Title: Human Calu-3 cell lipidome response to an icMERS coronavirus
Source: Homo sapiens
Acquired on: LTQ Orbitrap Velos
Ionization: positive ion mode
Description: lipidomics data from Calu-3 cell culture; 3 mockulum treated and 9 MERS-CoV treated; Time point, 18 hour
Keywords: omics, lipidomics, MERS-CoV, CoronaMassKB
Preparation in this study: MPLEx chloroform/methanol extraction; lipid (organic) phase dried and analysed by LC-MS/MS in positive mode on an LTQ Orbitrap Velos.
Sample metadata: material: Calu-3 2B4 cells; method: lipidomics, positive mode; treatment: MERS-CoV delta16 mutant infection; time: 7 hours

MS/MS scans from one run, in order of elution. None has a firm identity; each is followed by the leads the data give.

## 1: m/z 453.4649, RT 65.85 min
95.085 317 C7H11+
97.101 393 C7H13+
103.075 548 C5H11O2+
107.085 170 C8H11+
109.101 206 C8H13+
117.091 274 C6H13O2+
121.101 278 C9H13+
125.096 271 C8H13O+
135.117 343 C10H15+
139.111 336 C9H15O+
149.132 334 C11H17+
153.127 267 C10H17O+
163.148 260 C12H19+
167.143 201 C11H19O+
177.164 176 C13H21+
215.200 175 C13H27O2+
243.232 192 C15H31O2+
453.466 999 precursor
Result: Tentatively methyl nonacosanoate, CCCCCCCCCCCCCCCCCCCCCCCCCCCCC(=O)OC or a related isomer (C30H60O2, [M+H]+). Likely class: Fatty Acyls.
Structure candidates for C30H60O2 [M+H]+, most likely first: methyl nonacosanoate, CCCCCCCCCCCCCCCCCCCCCCCCCCCCC(=O)OC: 37%; ethyl octacosanoate, CCCCCCCCCCCCCCCCCCCCCCCCCCCC(=O)OCC: 6%; Octyl docosanoate, CCCCCCCCCCCCCCCCCCCCCC(=O)OCCCCCCCC: 4%; none of these: 53%

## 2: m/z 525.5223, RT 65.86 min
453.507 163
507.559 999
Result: Ion formula probably C34H69O3+. Another ion of the same compound would help confirm this. Much of the strong signal is not assigned to this ion.

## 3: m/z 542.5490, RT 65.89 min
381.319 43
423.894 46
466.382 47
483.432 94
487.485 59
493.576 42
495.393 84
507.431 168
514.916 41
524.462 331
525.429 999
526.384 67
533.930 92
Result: Ion formula probably C34H72NO3+. This scan alone may not settle the call. Much of the strong signal is not assigned to this ion.

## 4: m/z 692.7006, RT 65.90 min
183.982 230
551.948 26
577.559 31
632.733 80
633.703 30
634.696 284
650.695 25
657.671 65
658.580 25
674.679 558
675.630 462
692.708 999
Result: Likely inorganic or metal-containing ion.

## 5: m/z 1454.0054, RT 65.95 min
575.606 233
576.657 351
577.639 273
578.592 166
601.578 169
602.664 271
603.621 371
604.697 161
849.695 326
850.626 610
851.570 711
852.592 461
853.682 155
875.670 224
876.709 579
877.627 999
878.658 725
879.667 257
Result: Ion formula probably C81H147O17P2+. Another ion of the same compound would help confirm this. Much of the strong signal is not assigned to this ion.

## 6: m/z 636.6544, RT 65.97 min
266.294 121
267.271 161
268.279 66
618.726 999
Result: Likely inorganic or metal-containing ion.

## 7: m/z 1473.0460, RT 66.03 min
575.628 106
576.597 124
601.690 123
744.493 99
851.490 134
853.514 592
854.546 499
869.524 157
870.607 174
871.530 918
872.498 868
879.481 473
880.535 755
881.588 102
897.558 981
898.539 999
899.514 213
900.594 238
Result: Ion formula probably C81H152NO17P2+. This scan alone may not settle the call. Much of the strong signal is not assigned to this ion.

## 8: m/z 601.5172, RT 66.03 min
93.069 280 C7H9+
95.085 999 C7H11+
97.101 290 C7H13+
107.085 259 C8H11+
109.101 638 C8H13+
111.117 139 C8H15+
121.101 449 C9H13+
123.117 380 C9H15+
133.101 171 C10H13+
135.117 432 C10H15+
137.132 166 C10H17+
149.132 263 C11H17+
161.132 136 C12H17+
163.148 167 C12H19+
175.148 117 C13H19+
263.237 217 C18H31O+
265.252 248 C18H33O+
601.520 932 precursor
Result: Ion C39H69O4+, likely [M+H-H2O]+ of C39H70O5; structure open.

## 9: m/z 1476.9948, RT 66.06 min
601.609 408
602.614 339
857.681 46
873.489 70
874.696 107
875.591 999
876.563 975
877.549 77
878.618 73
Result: Ion formula probably C81H146NaO17P2+. The selected precursor is its M+1 isotope peak.

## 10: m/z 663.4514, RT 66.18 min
383.140 105 C22H24O4P+
439.202 507 C26H32O4P+
495.265 999 C30H40O4P+ (loss of C12H24)
551.328 154 C34H48O4P+ (loss of C8H16)
Result: Likely Tris(2,4-di-tert-butylphenyl)phosphate, CC(C)(C)c1ccc(OP(=O)(Oc2ccc(C(C)(C)C)cc2C(C)(C)C)Oc2ccc(C(C)(C)C)cc2C(C)(C)C)c(C(C)(C)C)c1 or a close isomer (C42H63O4P, [M+H]+). Likely class: Organic phosphoric acids and derivatives.
Structure candidates for C42H63O4P [M+H]+, most likely first: Tris(2,4-di-tert-butylphenyl)phosphate, CC(C)(C)c1ccc(OP(=O)(Oc2ccc(C(C)(C)C)cc2C(C)(C)C)Oc2ccc(C(C)(C)C)cc2C(C)(C)C)c(C(C)(C)C)c1: 43%; tris(3,5-ditert-butylphenyl) phosphate, CC(C)(C)c1cc(OP(=O)(Oc2cc(C(C)(C)C)cc(C(C)(C)C)c2)Oc2cc(C(C)(C)C)cc(C(C)(C)C)c2)cc(C(C)(C)C)c1: 3%; none of these: 54%

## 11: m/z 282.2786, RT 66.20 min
95.085 78 C7H11+ (loss of C11H25NO)
97.101 123 C7H13+ (loss of C11H23NO)
100.075 56 C5H10NO+ (loss of C13H26)
109.101 63 C8H13+ (loss of C10H23NO)
111.117 89 C8H15+ (loss of C10H21NO)
114.091 96 C6H12NO+ (loss of C12H24)
121.101 69 C9H13+ (loss of C9H23NO)
125.096 48 C8H13O+ (loss of C10H23N)
128.107 84 C7H14NO+ (loss of C11H22)
135.117 102 C10H15+ (loss of C8H21NO)
139.112 47 C9H15O+ (loss of C9H21N)
142.123 62 C8H16NO+ (loss of C10H20)
149.132 100 C11H17+ (loss of C7H19NO)
163.148 71
177.164 49
247.242 331 C18H31+ (loss of H2O + NH3)
265.252 310 C18H33O+ (loss of NH3)
282.279 999 precursor
Result: Tentatively the lipid FA 18:1 amide (C18H35NO, [M+H]+).

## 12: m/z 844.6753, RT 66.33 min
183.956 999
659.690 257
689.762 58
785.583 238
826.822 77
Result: Ion formula probably C48H95NO8P+. This scan alone may not settle the call.

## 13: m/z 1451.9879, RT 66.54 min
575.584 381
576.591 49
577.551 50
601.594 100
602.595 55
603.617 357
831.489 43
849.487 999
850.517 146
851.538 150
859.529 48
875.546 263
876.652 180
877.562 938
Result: Ion formula probably C79H146NaO17P2+. This scan alone may not settle the call. Much of the strong signal is not assigned to this ion.

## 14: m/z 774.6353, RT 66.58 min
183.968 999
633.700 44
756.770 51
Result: Ion formula probably C44H89NO7P+. This scan alone may not settle the call. Much of the strong signal is not assigned to this ion.

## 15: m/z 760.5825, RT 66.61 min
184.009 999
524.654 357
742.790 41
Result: Ion formula probably C42H83NO8P+. This scan alone may not settle the call.
